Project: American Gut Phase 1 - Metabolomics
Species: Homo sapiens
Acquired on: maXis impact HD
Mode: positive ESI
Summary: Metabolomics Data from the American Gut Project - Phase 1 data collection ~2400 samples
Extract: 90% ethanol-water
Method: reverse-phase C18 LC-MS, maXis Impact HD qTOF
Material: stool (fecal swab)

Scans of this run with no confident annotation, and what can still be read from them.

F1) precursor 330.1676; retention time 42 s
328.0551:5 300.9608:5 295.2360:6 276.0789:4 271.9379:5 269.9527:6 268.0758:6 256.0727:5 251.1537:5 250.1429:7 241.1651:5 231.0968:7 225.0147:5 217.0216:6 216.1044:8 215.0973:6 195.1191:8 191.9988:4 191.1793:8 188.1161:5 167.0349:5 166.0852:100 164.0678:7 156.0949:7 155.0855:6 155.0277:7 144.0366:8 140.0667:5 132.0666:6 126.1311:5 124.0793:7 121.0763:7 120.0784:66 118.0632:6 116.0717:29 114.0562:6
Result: Ion formula probably C17H25NNaO4+. Estimated probability 0.82.
Assigned peaks: 250.1429 = C14H20NO3+ (C3H5NaO lost) | 191.1793 = C14H23+ | 166.0852 = C9H12NO2+ | 164.0678 = C7H11NNaO2+ | 155.0855 = C12H11+ | 120.0784 = C6H11NNa+ | 118.0632 = C6H9NNa+

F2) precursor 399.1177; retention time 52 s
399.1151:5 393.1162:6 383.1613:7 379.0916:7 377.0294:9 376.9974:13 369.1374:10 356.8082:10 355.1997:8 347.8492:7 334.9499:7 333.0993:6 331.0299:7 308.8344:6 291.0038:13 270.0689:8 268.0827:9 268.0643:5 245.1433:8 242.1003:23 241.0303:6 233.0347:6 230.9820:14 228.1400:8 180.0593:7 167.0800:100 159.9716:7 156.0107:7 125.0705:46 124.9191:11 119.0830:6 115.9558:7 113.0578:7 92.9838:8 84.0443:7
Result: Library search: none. No formula scored well. By mass alone: 125.0705 C6H9N2O+, 84.0443 C4H6NO+.

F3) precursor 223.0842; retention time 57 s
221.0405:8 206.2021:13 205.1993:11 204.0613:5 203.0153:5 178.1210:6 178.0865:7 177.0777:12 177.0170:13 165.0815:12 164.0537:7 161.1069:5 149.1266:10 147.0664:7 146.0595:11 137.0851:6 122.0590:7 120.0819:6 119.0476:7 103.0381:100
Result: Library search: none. No formula scored well. Losses from the precursor: CH2O2 to 177.0777. By mass alone: 103.0381 C4H7O3+.

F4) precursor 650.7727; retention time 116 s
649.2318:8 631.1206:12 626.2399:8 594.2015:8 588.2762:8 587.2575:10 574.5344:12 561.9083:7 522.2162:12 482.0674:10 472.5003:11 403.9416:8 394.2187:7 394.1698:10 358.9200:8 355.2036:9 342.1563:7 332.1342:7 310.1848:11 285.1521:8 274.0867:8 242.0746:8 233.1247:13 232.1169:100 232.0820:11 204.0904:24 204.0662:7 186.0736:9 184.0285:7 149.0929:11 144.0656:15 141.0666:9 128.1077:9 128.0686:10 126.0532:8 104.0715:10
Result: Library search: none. No formula scored well. By mass alone: 144.0656 C6H10NO3+.

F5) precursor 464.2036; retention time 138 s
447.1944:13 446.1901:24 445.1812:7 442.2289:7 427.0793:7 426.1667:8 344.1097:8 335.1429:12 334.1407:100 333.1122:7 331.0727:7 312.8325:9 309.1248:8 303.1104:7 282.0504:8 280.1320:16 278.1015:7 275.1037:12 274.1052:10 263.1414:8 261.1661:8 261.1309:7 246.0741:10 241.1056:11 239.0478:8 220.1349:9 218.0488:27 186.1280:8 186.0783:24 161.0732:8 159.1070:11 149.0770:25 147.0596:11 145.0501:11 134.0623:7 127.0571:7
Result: Ion formula probably C25H31NNaO6+. Estimated probability 0.59.
Assigned peaks: 344.1097 = C16H19NNaO6+ | 334.1407 = C19H21NNaO3+ | 280.1320 = C18H18NO2+ | 278.1015 = C14H16NO5+ | 275.1037 = C17H16NaO2+ | 263.1414 = C19H19O+ | 261.1309 = C10H22NaO6+ | 241.1056 = C12H17O5+ | 186.1280 = C13H16N+ | 145.0501 = C7H8NNaO+•

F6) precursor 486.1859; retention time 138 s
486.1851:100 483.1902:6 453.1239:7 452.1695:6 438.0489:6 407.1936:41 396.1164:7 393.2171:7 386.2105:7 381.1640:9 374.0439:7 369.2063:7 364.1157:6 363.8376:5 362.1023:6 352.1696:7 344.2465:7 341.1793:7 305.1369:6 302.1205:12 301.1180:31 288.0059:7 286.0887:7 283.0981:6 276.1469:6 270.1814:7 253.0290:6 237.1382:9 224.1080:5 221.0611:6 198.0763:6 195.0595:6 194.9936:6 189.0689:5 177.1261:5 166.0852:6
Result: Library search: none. Candidate ion formulas, none certain: C25H29FN3O4S+ 0.22.

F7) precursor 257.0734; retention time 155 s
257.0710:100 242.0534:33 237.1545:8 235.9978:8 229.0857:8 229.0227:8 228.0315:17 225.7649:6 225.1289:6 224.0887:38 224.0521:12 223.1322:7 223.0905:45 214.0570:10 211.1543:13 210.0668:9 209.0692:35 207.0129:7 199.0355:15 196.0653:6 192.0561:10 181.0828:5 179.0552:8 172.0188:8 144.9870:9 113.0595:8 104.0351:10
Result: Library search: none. No formula scored well. Losses from the precursor: CH4S to 209.0692.

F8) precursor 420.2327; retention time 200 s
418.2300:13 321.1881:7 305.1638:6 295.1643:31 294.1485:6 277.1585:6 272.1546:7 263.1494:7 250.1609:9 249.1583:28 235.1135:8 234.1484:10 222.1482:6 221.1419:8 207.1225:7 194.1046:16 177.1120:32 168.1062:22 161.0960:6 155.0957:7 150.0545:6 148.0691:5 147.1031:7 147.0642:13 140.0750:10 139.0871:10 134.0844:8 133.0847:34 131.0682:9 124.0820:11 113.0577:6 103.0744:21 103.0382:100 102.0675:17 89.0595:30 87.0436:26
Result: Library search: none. No formula scored well. By mass alone: 103.0382 C4H7O3+, 89.0595 C4H9O2+, 87.0436 C4H7O2+.

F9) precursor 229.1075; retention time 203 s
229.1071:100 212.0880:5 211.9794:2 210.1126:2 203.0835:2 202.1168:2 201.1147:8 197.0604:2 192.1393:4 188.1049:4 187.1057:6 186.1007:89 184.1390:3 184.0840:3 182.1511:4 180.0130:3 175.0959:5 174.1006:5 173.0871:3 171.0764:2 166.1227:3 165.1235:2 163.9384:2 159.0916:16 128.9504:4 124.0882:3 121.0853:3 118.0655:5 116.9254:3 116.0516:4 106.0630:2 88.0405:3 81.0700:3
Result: Ion formula probably C12H13N4O+. This spectrum alone may not be enough to confirm it.

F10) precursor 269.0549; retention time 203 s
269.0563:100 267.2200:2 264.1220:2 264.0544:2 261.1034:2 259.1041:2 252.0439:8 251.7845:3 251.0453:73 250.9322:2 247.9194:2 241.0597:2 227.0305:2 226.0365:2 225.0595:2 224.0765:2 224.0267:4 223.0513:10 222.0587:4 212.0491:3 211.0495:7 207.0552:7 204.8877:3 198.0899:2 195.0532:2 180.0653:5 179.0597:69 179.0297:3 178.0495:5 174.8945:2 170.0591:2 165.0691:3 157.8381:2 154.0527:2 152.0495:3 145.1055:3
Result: Likely Phenazine-1,6-dicarboxylic acid, O=C(O)c1cccc2nc3c(C(=O)O)cccc3nc12 (C14H8N2O4, [M+H]+). Class: Diazanaphthalenes. Estimated probability 0.76.
Assigned peaks: 269.0563 = precursor | 211.0495 = C12H7N2O2+ (C2H2O2 lost) | 207.0552 = C13H7N2O+ (CH2O3 lost) | 179.0597 = C12H7N2+ (C2H2O4 lost)
Ranked candidates for C14H8N2O4 [M+H]+: 0.76 Phenazine-1,6-dicarboxylic acid, O=C(O)c1cccc2nc3c(C(=O)O)cccc3nc12 | 0.24 something else

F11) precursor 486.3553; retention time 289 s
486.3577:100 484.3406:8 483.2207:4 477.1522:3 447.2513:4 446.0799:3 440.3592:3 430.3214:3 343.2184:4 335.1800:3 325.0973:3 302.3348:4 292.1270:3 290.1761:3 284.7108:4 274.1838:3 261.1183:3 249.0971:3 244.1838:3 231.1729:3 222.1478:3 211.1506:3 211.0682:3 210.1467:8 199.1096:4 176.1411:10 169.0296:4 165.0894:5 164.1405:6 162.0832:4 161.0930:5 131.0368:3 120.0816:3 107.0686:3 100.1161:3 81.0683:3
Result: Ion formula probably C30H48NO4+. A better scan would help confirm this.

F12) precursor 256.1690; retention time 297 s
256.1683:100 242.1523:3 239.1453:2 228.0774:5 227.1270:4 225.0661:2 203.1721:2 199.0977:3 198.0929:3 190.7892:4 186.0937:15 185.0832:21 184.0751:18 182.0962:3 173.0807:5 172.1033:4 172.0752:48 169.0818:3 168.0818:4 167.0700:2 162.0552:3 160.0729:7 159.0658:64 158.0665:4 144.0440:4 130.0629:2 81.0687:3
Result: Composition C17H22NO+; not identified further. This ion alone may not settle the call. Estimated probability 0.94.
Assigned peaks: 256.1683 = precursor | 242.1523 = C16H20NO+ (CH2 lost) | 185.0832 = C12H11NO+• | 184.0751 = C12H10NO+ (C5H12 lost) | 182.0962 = C13H12N+ (C4H10O lost) | 172.0752 = C11H10NO+ (C6H12 lost) | 144.0440 = C9H6NO+

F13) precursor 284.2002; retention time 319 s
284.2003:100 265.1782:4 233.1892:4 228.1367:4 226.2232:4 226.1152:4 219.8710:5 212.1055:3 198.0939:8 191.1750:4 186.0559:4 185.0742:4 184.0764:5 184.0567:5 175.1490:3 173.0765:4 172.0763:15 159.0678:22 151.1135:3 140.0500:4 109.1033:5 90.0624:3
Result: Composition C19H26NO+; not identified further.

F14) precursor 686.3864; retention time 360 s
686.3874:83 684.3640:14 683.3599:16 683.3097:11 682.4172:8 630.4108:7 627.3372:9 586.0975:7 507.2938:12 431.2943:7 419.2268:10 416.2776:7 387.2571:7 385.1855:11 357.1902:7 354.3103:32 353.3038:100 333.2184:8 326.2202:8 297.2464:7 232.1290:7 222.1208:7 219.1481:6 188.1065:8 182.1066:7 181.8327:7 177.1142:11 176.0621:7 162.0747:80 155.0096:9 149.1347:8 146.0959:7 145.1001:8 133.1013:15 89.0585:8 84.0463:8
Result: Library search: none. No formula scored well. By mass alone: 146.0959 C10H12N+, 145.1001 C11H13+, 133.1013 C10H13+.

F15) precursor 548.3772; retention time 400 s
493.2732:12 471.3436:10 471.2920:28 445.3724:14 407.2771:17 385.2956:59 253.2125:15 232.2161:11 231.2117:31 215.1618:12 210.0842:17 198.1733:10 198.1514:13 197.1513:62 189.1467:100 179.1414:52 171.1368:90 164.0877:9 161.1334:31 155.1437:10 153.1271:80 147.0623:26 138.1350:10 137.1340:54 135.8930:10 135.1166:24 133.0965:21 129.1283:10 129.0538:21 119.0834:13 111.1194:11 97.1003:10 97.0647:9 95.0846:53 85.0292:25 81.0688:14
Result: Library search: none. No formula scored well. By mass alone: 153.1271 C10H17O+, 135.1166 C10H15+, 133.0965 C5H13N2O2+, 97.1003 C7H13+, 97.0647 C6H9O+, 95.0846 C7H11+.

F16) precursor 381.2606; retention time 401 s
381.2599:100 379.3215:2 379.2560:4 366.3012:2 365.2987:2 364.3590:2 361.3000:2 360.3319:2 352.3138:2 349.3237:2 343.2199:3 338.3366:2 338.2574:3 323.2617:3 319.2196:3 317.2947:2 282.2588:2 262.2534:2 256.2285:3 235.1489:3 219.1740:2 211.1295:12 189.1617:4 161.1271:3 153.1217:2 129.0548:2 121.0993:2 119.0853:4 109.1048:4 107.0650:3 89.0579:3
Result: Ion formula probably C20H38NaO5+.
